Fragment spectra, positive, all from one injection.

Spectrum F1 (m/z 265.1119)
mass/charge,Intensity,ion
122.071,999,C6H8N3+
246.134,351,
116.069,241,
144.046,224,
118.085,169,
248.106,154,
130.085,122,
148.059,112,
246.098,93,
152.058,90,
150.056,75,
230.102,75,
137.044,73,
136.062,69,
175.117,62,
186.116,60,
200.129,55,
247.108,55,
Annotation: Best ion formula, uncertain: C12H17N4OS+. Likely class: Diazines. RT = 0.3 min

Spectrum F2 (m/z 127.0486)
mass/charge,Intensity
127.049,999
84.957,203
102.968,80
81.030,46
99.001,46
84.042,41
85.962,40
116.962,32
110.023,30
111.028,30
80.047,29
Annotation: Losses from the precursor: HNCO to 84.042. By mass alone: 110.023 C5H4NO2+. No formula scored well. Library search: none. RT = 1.5 min

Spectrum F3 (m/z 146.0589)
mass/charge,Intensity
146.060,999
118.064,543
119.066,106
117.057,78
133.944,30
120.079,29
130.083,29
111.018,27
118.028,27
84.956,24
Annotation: Losses from the precursor: CO to 118.064. By mass alone: 118.064 C8H8N+. No formula scored well. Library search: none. RT = 1.9 min

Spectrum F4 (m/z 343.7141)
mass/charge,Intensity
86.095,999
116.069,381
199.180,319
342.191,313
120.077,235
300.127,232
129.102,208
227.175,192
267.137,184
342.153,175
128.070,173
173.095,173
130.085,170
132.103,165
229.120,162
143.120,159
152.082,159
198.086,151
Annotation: By mass alone: 130.085 C6H12NO2+, 128.070 C6H10NO2+. No formula scored well. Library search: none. RT = 2.4 min

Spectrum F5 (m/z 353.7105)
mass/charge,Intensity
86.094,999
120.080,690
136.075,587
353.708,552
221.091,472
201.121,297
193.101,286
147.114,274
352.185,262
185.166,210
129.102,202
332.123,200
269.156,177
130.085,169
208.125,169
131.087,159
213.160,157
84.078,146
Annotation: By mass alone: 136.075 C8H10NO+, 130.085 C6H12NO2+, 129.102 C6H13N2O+, 120.080 C8H10N+. Commonly read as 136.075 (tyrosine immonium), 120.080 (phenylalanine immonium), though other structures fit. No formula scored well. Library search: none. RT = 2.5 min

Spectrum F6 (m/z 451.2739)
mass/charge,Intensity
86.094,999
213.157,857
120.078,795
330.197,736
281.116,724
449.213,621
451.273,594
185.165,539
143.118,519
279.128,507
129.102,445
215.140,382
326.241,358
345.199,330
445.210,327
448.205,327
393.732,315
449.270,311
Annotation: By mass alone: 143.118 C7H15N2O+, 129.102 C6H13N2O+. No formula scored well. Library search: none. RT = 2.6 min

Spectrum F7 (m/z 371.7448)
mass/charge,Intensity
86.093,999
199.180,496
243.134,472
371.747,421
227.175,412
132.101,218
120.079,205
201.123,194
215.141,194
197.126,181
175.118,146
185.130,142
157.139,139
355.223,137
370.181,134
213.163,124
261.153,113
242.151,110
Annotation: By mass alone: 132.101 C6H14NO2+. No formula scored well. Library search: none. RT = 2.8 min

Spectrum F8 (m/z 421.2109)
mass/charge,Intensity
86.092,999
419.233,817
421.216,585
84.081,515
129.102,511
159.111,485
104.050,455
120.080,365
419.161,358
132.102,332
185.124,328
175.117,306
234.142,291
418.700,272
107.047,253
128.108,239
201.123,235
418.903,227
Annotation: By mass alone: 132.102 C6H14NO2+, 120.080 C8H10N+, 84.081 C5H10N+. Commonly read as 120.080 (phenylalanine immonium), 84.081 (lysine or pipecolate immonium), though other structures fit. No formula scored well. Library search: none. RT = 2.9 min

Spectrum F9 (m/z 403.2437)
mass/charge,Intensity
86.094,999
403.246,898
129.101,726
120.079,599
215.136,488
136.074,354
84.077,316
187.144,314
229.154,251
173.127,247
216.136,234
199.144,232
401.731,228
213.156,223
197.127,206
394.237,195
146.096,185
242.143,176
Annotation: By mass alone: 146.096 C10H12N+. No formula scored well. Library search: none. RT = 2.9 min

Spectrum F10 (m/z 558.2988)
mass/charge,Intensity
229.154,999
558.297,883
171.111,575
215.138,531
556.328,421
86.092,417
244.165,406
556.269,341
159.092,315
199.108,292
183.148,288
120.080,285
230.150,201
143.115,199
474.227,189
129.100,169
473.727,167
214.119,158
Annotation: By mass alone: 120.080 C8H10N+. Commonly read as 120.080 (phenylalanine immonium), though other structures fit. No formula scored well. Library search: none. RT = 2.9 min

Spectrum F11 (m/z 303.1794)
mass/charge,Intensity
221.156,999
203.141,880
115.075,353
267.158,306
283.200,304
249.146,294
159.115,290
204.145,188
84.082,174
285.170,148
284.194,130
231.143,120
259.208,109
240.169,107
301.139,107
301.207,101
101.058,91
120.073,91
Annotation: Losses from the precursor: 2 H2O to 267.158, 3 H2O to 249.146. By mass alone: 115.075 C6H11O2+. No formula scored well. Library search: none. RT = 3.0 min

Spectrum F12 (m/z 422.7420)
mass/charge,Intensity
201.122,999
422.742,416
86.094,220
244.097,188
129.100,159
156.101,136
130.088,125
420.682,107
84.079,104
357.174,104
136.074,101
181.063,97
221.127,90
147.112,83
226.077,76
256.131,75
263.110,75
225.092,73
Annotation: By mass alone: 156.101 C8H14NO2+, 147.112 C6H15N2O2+. No formula scored well. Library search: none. RT = 3.0 min

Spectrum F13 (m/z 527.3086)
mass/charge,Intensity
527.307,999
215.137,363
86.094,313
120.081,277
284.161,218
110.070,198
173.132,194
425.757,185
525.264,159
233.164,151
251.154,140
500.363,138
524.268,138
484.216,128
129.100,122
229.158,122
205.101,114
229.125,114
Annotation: By mass alone: 173.132 C13H17+. No formula scored well. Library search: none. RT = 3.0 min

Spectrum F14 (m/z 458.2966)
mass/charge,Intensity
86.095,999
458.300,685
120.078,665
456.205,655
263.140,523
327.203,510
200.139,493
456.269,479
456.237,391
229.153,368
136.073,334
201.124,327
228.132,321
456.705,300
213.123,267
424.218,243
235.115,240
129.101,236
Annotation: No formula scored well. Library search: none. RT = 3.1 min

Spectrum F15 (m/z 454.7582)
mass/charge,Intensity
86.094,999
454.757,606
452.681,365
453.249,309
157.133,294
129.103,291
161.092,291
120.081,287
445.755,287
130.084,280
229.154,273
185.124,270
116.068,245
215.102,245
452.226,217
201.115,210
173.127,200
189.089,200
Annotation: By mass alone: 173.127 C8H17N2O2+, 161.092 C6H13N2O3+, 157.133 C8H17N2O+. No formula scored well. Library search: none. RT = 3.1 min

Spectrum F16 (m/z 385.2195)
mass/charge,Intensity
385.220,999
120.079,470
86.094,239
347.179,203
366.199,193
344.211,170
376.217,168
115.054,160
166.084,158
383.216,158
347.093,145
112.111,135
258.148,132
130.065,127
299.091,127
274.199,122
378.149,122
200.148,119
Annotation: By mass alone: 130.065 C9H8N+, 115.054 C9H7+, 112.111 C7H14N+. Commonly read as 130.065 (indole methylene), though other structures fit. No formula scored well. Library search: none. RT = 3.1 min

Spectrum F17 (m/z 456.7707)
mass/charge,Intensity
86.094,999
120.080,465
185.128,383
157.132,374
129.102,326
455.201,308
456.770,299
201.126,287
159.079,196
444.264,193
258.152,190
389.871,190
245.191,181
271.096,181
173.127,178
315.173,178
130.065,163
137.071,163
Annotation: By mass alone: 130.065 C9H8N+, 129.102 C6H13N2O+, 120.080 C8H10N+. Commonly read as 130.065 (indole methylene), 120.080 (phenylalanine immonium), though other structures fit. No formula scored well. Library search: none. RT = 3.1 min

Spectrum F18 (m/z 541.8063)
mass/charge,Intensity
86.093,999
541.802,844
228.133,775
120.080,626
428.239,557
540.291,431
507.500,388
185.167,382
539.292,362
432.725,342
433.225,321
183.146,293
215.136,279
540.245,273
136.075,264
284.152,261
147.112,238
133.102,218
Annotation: By mass alone: 147.112 C6H15N2O2+, 136.075 C8H10NO+, 120.080 C8H10N+. Commonly read as 136.075 (tyrosine immonium), 120.080 (phenylalanine immonium), though other structures fit. No formula scored well. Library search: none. RT = 3.2 min

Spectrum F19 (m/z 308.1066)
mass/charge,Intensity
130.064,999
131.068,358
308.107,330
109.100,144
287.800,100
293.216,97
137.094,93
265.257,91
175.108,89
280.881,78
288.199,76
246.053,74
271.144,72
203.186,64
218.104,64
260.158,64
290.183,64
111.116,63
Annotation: By mass alone: 130.064 C9H8N+. Commonly read as 130.064 (indole methylene), though other structures fit. Ranked ion formulas (unconfirmed): C14H18N3O3S+ (36% of fragment height). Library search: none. RT = 3.6 min

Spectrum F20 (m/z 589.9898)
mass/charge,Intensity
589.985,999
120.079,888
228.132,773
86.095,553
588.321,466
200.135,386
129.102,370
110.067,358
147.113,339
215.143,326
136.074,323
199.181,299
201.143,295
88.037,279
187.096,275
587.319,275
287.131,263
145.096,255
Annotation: By mass alone: 147.113 C6H15N2O2+, 145.096 C6H13N2O2+, 129.102 C6H13N2O+. No formula scored well. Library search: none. RT = 3.7 min

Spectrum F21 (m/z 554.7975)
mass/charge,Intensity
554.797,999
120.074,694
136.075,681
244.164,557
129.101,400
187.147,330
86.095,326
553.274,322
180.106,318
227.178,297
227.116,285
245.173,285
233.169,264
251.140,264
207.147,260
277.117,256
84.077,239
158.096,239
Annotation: By mass alone: 136.075 C8H10NO+, 129.101 C6H13N2O+. Commonly read as 136.075 (tyrosine immonium), though other structures fit. No formula scored well. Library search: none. RT = 3.8 min

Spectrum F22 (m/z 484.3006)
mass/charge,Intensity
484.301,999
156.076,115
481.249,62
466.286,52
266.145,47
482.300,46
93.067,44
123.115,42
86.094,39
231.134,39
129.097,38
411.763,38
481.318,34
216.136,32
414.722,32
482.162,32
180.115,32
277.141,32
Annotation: Losses from the precursor: H2O to 466.286. By mass alone: 156.076 C6H10N3O2+. No formula scored well. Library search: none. RT = 3.9 min

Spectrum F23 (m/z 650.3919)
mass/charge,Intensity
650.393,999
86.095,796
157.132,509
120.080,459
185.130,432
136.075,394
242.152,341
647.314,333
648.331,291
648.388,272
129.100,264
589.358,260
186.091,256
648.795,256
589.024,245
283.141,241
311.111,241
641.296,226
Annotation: By mass alone: 136.075 C8H10NO+, 120.080 C8H10N+. Commonly read as 136.075 (tyrosine immonium), 120.080 (phenylalanine immonium), though other structures fit. No formula scored well. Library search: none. RT = 3.9 min

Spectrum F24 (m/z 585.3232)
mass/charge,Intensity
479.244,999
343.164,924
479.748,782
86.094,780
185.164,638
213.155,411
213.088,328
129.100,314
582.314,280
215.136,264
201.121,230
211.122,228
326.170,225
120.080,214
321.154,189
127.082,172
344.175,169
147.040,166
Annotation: By mass alone: 120.080 C8H10N+. Commonly read as 120.080 (phenylalanine immonium), though other structures fit. No formula scored well. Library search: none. RT = 4.2 min

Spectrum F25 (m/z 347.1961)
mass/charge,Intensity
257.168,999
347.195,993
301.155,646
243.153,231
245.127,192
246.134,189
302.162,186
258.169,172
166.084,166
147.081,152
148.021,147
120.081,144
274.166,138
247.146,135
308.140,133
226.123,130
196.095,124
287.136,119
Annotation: Best ion formula, uncertain: C19H27N2O4+. This scan alone may not settle the call. RT = 4.6 min

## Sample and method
Sample origin: Mus musculus
Mass spectrometer: maXis
Preparation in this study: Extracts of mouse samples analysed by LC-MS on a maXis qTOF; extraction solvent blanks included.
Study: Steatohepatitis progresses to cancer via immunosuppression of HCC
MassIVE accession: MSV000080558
